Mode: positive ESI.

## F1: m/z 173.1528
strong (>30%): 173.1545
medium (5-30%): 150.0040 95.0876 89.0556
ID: Ion C10H21O2+, likely [M+H]+ of C10H20O2; structure open. It comes off at 5.5 min.

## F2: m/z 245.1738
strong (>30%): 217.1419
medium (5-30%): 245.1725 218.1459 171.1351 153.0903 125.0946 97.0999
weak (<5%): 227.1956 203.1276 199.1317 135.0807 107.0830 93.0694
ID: Losses from the precursor: C2H4 to 217.1419. [M+H]+ of C13H24O4, probably Diethyl azelate, CCOC(=O)CCCCCCCC(=O)OCC. Likely class: Fatty Acyls. It comes off at 5.7 min.
Structure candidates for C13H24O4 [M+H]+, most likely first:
  0.82 Diethyl azelate, CCOC(=O)CCCCCCCC(=O)OCC
  0.18 not listed

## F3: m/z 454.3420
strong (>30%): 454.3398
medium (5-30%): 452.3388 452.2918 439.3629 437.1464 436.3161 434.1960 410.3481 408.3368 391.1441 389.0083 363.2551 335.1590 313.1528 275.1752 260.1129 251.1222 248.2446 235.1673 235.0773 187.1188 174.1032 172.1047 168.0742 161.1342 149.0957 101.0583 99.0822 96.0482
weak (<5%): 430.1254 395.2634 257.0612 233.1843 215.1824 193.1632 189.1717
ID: Losses from the precursor: CH2O2 to 408.3368. Ion formula probably C28H44N3O2+. It comes off at 5.3 min.

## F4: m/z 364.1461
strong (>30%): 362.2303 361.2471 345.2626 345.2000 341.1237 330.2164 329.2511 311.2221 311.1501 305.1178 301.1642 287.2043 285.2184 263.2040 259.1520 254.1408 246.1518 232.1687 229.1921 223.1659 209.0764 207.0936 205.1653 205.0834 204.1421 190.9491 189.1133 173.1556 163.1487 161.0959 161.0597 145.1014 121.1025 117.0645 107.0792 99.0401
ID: Fragments with one fitting formula: 163.1487 C12H19+, 145.1014 C11H13+, 117.0645 C4H9N2O2+. It comes off at 5.4 min.

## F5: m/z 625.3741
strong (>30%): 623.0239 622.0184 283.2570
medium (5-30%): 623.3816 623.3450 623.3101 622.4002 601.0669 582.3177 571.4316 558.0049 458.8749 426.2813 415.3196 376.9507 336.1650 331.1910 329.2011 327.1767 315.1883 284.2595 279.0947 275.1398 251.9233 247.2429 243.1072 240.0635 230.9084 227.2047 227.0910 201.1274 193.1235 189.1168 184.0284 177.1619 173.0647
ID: Ion formula probably C30H57O13+. A better scan would help confirm this. Some main peaks are unassigned, so the spectrum may be mixed. It comes off at 4.9 min.

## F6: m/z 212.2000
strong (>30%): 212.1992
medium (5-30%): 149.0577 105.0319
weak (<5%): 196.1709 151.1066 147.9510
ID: Ion formula probably C13H26NO+. It comes off at 4.9 min.

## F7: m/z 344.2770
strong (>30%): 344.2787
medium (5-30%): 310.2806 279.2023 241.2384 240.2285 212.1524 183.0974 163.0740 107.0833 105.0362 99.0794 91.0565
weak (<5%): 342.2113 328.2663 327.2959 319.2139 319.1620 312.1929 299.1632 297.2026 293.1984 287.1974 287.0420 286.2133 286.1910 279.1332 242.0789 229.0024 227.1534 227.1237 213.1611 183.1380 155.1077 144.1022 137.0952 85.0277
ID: Ion formula probably C19H38NO4+. A better scan would help confirm this. It comes off at 5.1 min.

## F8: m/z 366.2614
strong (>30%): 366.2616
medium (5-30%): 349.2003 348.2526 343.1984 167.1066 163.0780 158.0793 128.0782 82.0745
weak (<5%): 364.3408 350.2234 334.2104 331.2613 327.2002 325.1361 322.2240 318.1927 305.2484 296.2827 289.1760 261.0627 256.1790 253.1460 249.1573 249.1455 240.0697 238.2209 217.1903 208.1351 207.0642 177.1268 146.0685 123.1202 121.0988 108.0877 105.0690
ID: Losses from the precursor: H2O to 348.2526. Ion formula probably C21H36NO4+. A better scan would help confirm this. It comes off at 5.6 min.

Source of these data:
Organism: Homo sapiens
Mass spectrometer: maXis
Preparation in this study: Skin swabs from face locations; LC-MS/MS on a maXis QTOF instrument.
Run details: material: facial skin swab; time: day 1, 0 hours after first use; treatment: Colgate facial cleanser
Title: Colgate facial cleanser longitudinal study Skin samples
Keywords: Facial cleanser, skin, temporal
